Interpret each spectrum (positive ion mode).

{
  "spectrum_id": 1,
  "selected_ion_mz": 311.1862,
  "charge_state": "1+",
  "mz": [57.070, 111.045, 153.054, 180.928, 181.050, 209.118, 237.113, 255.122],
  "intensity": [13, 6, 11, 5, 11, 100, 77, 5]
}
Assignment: Tentative composition C17H27O5+. The call may need more than this one scan. (p = 0.66). RT 236 s.

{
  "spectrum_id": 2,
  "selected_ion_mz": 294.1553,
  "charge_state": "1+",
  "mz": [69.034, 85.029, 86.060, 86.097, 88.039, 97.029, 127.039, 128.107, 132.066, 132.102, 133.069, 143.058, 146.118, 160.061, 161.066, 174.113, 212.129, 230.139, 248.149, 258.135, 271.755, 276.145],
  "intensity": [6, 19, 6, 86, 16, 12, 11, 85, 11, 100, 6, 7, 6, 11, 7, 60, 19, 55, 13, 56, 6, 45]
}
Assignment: Losses from the precursor: H2O to 276.145, 2 H2O to 258.135, CH2O2 + H2O to 230.139, C6H10O5 to 132.102. Assigned ions: 132.102 C6H14NO2+, 128.107 C7H14NO+, 86.097 C5H12N+. [M+H]+ of C12H23NO7; a weak lead is CC(C)CC(NC(C=O)C(O)C(O)C(O)CO)C(=O)O or something close to it. Likely class: Carboxylic acids and derivatives. (p = 0.57). RT 24 s.
Candidates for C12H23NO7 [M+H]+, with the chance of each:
- CC(C)CC(NC(C=O)C(O)C(O)C(O)CO)C(=O)O (0.57)
- CC(C)CC(NC1OC(CO)C(O)C(O)C1O)C(=O)O (0.10)
- something else (0.33)

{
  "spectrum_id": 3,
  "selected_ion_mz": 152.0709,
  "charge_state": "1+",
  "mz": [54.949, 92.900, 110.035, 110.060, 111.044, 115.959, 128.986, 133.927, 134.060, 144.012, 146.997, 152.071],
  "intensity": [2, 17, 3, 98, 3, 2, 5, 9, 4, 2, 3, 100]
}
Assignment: Losses from the precursor: C2H2O to 110.060. Fragment formulas: 134.060 C8H8NO+, 110.060 C6H8NO+. Likely Acetaminophen, CC(=O)Nc1ccc(O)cc1 (C8H9NO2, [M+H]+). (p = 0.73). RT 27 s.
Candidates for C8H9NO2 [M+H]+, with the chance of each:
- Acetaminophen, CC(=O)Nc1ccc(O)cc1 (0.73)
- something else (0.27)

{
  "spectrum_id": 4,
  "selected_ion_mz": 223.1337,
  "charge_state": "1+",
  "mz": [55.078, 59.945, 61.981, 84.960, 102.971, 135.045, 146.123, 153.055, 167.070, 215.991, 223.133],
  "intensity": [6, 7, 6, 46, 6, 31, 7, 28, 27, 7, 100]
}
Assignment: Losses from the precursor: C4H8 to 167.070. Peaks explained: 167.070 C9H11O3+, 153.055 C8H9O3+, 135.045 C8H7O2+. Tentative composition C13H19O3+. (p = 0.50). RT 298 s.
Candidates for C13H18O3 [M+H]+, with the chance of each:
- Isopentyl p-anisate, COc1ccc(C(=O)OCCC(C)C)cc1 (0.16)
- something else (0.84)

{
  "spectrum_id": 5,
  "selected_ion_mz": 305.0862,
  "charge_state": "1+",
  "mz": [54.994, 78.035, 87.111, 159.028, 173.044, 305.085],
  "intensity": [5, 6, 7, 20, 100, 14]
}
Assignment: Losses from the precursor: C5H8O4 to 173.044, C6H10O4 to 159.028. Formula: undetermined. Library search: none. RT 24 s.

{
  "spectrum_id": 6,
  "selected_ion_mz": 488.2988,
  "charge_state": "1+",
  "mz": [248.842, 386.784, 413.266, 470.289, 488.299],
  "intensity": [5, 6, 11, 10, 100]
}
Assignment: Losses from the precursor: H2O to 470.289, C2H5NO2 to 413.266. Assigned ions: 470.289 C26H41NNaO5+, 413.266 C24H38NaO4+. [M+Na]+ of C26H43NO6; probably glycocholic acid, CC(CCC(=O)NCC(=O)O)C1CCC2C3C(O)CC4CC(O)CCC4(C)C3CC(O)C12C or a near isomer. Likely class: Steroids and steroid derivatives. (p = 0.76). RT 184 s.
Candidates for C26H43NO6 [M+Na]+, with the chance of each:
- CC(CCC(=O)NCC(=O)O)C1CCC2C3CC(O)C4CC(O)CCC4(C)C3CC(O)C12C (0.12)
- CC(CCC(=O)NCC(=O)O)C1CCC2C3(O)CCC4CC(O)CCC4(C)C3CC(O)C12C (0.06)
- glycohyocholic acid, CC(CCC(=O)NCC(=O)O)C1CCC2C3C(O)C(O)C4CC(O)CCC4(C)C3CCC12C (0.04)
- glycocholic acid, CC(CCC(=O)NCC(=O)O)C1CCC2C3C(O)CC4CC(O)CCC4(C)C3CC(O)C12C (0.04)
- something else (0.74)

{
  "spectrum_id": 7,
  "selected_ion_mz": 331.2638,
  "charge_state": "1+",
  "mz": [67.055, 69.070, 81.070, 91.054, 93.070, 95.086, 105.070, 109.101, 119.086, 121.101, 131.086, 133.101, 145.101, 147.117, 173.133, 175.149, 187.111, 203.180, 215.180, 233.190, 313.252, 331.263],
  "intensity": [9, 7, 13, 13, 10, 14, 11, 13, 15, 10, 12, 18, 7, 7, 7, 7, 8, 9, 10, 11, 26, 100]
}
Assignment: Assigned ions: 133.101 C10H13+, 119.086 C9H11+. Composition C22H35O2+; not identified further. (p = 1.00). RT 362 s.

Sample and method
Organism or sample type: Homo sapiens
MS platform: Q Exactive
Study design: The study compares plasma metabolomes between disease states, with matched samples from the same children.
Sample metadata: extract: methanol-water 4:1; material: blood plasma; method: C18 reverse phase, positive mode, Q Exactive; clinical group: other illness (unspecified)
Study: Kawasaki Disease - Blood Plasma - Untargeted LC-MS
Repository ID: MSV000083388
